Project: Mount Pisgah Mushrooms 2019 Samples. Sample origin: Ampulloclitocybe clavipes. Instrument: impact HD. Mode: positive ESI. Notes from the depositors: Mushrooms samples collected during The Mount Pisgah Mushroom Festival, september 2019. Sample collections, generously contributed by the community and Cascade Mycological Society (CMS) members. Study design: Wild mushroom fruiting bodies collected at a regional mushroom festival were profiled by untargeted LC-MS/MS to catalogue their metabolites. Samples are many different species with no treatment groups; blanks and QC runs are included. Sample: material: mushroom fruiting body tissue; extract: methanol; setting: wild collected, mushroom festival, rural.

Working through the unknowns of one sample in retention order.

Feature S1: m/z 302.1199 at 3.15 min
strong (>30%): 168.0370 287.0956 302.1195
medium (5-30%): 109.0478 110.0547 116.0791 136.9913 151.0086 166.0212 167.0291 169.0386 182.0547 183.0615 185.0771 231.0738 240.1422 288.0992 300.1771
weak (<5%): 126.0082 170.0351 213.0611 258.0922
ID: Formula candidates: C17H17FNO3+ 0.17.

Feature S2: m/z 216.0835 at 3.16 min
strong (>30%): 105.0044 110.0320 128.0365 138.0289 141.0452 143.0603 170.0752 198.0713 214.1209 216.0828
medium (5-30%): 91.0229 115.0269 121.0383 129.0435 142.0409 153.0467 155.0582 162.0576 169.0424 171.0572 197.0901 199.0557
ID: Neutral losses: NH3 to 199.0557, H2O to 198.0713.

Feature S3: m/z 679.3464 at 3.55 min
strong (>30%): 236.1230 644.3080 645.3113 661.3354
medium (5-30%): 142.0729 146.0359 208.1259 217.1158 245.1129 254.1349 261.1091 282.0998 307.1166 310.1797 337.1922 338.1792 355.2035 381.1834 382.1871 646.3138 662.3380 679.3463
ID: Neutral losses: H2O to 661.3354, H2O + NH3 to 644.3080.

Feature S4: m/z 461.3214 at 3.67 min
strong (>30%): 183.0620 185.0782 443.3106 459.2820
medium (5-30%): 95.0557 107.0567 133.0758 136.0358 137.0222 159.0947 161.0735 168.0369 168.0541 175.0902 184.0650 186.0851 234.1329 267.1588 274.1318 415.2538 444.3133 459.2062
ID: Neutral losses: H2O to 443.3106. Low-mass fragments fit 133.0758 C8H9N2+.

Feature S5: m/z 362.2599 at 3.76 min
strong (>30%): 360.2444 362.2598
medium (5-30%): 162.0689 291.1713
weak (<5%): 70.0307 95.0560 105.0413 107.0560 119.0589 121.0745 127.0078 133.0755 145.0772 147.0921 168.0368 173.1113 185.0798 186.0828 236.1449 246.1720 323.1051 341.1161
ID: Low-mass fragments fit 147.0921 C9H11N2+. Formula candidates: C24H32N3+ 0.11.

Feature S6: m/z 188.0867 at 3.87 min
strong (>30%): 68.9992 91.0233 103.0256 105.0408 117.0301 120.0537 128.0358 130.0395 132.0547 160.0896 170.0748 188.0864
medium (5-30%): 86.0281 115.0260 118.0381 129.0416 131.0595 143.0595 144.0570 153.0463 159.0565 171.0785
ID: Neutral losses: H2O to 170.0748.

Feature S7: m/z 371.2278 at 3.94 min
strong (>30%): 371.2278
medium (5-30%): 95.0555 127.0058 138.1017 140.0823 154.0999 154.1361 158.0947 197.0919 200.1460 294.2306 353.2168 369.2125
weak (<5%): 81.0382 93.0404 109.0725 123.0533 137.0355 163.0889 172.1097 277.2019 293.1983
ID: Neutral losses: H2O to 353.2168.

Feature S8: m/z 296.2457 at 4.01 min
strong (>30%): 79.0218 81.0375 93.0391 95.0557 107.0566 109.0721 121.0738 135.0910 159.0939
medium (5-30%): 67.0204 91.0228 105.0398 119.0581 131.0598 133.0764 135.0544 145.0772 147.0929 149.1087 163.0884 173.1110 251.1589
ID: Low-mass fragments fit 135.0910 C8H11N2+.

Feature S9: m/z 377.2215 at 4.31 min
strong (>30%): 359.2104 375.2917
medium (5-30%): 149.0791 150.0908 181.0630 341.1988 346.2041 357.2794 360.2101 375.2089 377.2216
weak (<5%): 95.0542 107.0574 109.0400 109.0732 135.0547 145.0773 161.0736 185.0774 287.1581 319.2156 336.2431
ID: Neutral losses: H2O to 359.2104, 2 H2O to 341.1988.

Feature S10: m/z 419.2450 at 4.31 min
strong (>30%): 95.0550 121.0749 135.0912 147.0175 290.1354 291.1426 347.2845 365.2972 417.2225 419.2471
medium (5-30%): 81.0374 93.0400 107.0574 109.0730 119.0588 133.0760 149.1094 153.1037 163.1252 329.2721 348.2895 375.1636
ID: Low-mass fragments fit 135.0912 C8H11N2+, 133.0760 C8H9N2+.

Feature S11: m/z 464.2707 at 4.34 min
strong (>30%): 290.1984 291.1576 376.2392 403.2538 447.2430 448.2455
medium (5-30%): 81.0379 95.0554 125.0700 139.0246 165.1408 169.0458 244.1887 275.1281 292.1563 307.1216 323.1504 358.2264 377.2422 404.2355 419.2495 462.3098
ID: Neutral losses: NH3 to 447.2430, CH3NO to 419.2495.

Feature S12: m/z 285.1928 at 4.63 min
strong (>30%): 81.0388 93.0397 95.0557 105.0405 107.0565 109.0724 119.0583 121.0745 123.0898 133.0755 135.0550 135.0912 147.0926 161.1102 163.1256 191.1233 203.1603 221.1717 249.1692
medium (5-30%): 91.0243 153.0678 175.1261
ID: Low-mass fragments fit 135.0912 C8H11N2+, 133.0755 C8H9N2+.

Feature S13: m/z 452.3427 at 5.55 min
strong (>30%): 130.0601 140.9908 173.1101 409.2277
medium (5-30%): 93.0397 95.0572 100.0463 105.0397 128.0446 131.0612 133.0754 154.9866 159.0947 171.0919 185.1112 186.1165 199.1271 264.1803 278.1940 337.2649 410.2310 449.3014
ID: Low-mass fragments fit 171.0919 C11H11N2+, 133.0754 C8H9N2+.

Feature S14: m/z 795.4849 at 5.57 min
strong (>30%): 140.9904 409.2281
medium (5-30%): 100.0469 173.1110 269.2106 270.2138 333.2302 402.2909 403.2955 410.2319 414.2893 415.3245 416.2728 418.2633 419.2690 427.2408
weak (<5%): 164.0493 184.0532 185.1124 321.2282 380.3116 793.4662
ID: Ion formula probably C48H68NaO8+. A better scan would help confirm this. Much of the strong signal is not assigned to this ion.

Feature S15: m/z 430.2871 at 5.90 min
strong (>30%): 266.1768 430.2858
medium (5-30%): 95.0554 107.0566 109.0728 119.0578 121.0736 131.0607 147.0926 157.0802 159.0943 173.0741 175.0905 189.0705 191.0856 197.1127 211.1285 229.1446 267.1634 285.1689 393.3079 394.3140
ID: Low-mass fragments fit 131.0607 C8H7N2+.

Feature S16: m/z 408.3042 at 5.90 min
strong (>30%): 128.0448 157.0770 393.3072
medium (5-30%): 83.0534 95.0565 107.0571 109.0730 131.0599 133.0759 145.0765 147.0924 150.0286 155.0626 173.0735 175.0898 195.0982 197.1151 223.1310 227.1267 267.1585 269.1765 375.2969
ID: Low-mass fragments fit 145.0765 C9H9N2+, 133.0759 C8H9N2+, 131.0599 C8H7N2+.

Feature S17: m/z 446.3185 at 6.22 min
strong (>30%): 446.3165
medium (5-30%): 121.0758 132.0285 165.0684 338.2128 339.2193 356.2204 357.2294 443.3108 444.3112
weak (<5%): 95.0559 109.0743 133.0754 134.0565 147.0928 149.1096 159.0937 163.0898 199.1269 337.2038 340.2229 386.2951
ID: Neutral losses: C2H4O2 to 386.2951. Low-mass fragments fit 133.0754 C8H9N2+, 121.0758 C7H9N2+.

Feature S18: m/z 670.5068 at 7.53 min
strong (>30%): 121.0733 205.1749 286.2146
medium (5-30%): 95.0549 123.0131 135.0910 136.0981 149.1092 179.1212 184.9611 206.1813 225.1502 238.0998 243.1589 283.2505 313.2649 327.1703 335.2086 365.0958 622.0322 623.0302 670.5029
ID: Low-mass fragments fit 135.0910 C8H11N2+.

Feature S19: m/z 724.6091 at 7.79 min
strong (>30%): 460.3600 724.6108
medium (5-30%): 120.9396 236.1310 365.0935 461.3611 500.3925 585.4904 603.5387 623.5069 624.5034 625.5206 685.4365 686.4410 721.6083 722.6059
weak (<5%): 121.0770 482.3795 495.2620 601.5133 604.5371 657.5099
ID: Ion formula probably C43H82NO7+. A better scan would help confirm this.
